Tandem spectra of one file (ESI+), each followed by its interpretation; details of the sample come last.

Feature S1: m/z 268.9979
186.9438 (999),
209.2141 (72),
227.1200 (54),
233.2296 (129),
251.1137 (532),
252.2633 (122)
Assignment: Reads as salt cluster ion (C6H9O6Na4+). A better scan would help confirm this. Confidence 0.95. tR 86.9 min.

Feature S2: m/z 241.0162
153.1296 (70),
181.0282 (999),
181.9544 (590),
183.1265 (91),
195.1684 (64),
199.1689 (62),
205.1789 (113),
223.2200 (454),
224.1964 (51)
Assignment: Reads as inorganic or metal-containing ion. A better scan would help confirm this. Confidence 0.78. tR 87.0 min.

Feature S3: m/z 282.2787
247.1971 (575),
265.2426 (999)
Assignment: The ion is C18H36NO+. A better scan would help confirm this. tR 87.1 min.

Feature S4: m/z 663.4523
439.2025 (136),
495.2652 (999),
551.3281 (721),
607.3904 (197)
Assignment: Tentatively Tris(2,4-di-tert-butylphenyl)phosphate, CC(C)(C)c1ccc(OP(=O)(Oc2ccc(C(C)(C)C)cc2C(C)(C)C)Oc2ccc(C(C)(C)C)cc2C(C)(C)C)c(C(C)(C)C)c1 (C42H63O4P, [M+H]+). Class: Organic phosphoric acids and derivatives. Confidence 0.54. tR 87.1 min.
Possible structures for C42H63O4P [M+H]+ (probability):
  0.54 Tris(2,4-di-tert-butylphenyl)phosphate, CC(C)(C)c1ccc(OP(=O)(Oc2ccc(C(C)(C)C)cc2C(C)(C)C)Oc2ccc(C(C)(C)C)cc2C(C)(C)C)c(C(C)(C)C)c1
  0.04 tris(3,5-ditert-butylphenyl) phosphate, CC(C)(C)c1cc(OP(=O)(Oc2cc(C(C)(C)C)cc(C(C)(C)C)c2)Oc2cc(C(C)(C)C)cc(C(C)(C)C)c2)cc(C(C)(C)C)c1
  0.42 none of these
Peaks:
  439.2025 = C26H32O4P+
  495.2652 = C30H40O4P+
  551.3281 = C34H48O4P+
  607.3904 = C38H56O4P+ (loss of C4H8)

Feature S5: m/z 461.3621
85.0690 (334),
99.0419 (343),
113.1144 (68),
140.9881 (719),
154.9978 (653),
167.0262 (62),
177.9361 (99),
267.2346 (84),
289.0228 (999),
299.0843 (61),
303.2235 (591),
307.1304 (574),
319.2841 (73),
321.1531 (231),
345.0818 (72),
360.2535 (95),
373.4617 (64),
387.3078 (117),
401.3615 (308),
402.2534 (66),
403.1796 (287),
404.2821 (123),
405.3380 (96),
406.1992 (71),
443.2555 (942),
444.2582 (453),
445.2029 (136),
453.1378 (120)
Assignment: Ion formula probably C29H49O4+. A better scan would help confirm this. Some main peaks are unassigned, so the spectrum may be mixed. tR 87.3 min.

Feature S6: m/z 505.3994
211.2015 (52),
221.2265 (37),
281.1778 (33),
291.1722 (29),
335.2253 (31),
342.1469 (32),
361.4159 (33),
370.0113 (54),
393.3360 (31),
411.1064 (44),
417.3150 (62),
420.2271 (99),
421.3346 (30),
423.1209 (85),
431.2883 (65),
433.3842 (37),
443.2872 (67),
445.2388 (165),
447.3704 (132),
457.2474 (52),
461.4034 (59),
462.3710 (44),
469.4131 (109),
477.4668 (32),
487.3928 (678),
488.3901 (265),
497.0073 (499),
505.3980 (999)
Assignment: Ion formula probably C30H53N2O4+. A better scan would help confirm this. tR 87.6 min.

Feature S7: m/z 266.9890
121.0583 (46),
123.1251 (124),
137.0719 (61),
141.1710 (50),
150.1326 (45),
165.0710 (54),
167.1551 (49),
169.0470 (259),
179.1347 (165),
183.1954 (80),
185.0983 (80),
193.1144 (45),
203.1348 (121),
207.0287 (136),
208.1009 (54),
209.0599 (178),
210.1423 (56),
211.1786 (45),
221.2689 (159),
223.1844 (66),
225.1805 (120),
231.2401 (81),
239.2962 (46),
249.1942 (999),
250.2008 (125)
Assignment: Reads as inorganic or metal-containing ion. A better scan would help confirm this. Confidence 0.78. tR 87.7 min.

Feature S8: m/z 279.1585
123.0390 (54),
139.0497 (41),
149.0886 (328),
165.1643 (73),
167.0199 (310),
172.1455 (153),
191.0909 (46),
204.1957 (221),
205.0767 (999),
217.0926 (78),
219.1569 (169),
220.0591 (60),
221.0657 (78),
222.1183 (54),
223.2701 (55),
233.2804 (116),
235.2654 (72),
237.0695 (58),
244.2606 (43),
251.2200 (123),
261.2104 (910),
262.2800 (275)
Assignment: The ion is C16H23O4+. A better scan would help confirm this. Some main peaks are unassigned, so the spectrum may be mixed. tR 87.7 min.

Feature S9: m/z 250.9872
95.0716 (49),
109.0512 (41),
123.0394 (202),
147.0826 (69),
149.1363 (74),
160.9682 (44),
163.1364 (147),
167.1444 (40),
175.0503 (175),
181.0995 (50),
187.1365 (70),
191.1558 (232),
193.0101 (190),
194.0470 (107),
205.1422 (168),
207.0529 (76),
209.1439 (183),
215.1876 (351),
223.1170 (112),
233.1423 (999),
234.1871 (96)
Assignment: Reads as inorganic or metal-containing ion. A better scan would help confirm this. Confidence 0.78. tR 87.8 min.

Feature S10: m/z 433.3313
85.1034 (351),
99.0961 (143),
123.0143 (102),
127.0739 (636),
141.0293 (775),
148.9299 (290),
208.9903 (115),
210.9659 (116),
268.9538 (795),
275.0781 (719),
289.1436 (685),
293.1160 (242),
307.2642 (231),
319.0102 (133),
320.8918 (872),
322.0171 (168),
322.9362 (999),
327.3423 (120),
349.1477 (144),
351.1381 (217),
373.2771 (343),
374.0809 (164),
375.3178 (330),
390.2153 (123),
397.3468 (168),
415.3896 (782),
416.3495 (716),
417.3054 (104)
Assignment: Ion formula probably C27H45O4+. A better scan would help confirm this. Some main peaks are unassigned, so the spectrum may be mixed. tR 87.9 min.

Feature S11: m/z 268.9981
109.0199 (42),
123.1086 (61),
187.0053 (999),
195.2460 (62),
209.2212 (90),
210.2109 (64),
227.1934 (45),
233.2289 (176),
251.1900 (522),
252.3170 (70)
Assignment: Reads as salt cluster ion (C6H9O6Na4+). A better scan would help confirm this. Confidence 0.95. tR 87.9 min.

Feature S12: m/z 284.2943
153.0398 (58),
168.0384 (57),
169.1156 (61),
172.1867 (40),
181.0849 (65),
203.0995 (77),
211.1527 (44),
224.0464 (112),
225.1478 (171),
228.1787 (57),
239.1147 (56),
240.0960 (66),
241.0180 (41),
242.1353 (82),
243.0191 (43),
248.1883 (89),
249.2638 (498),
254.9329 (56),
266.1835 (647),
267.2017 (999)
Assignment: Ion formula probably C18H38NO+. tR 87.9 min.

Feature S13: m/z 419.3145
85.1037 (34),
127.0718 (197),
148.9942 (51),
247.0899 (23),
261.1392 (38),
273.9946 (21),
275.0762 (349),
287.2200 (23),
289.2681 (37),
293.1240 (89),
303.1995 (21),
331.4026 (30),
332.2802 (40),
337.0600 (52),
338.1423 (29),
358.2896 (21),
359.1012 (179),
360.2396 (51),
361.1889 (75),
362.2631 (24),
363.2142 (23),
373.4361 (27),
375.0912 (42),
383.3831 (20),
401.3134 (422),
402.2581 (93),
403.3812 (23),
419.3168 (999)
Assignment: Ion formula probably C26H43O4+. A better scan would help confirm this. Some main peaks are unassigned, so the spectrum may be mixed. tR 88.1 min.

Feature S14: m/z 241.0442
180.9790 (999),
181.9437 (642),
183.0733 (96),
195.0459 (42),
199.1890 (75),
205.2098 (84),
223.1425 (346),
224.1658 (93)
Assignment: Reads as inorganic or metal-containing ion. A better scan would help confirm this. Confidence 0.76. tR 88.1 min.

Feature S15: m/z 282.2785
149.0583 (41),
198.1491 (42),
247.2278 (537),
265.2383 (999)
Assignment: Ion formula probably C18H36NO+. A better scan would help confirm this. tR 88.1 min.

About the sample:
Organism: Homo sapiens
MS platform: LTQ Orbitrap Velos
Sample metadata: time: 7 hours; method: lipidomics, positive mode; material: Calu-3 2B4 cells; treatment: icMERS-CoV infection
Project: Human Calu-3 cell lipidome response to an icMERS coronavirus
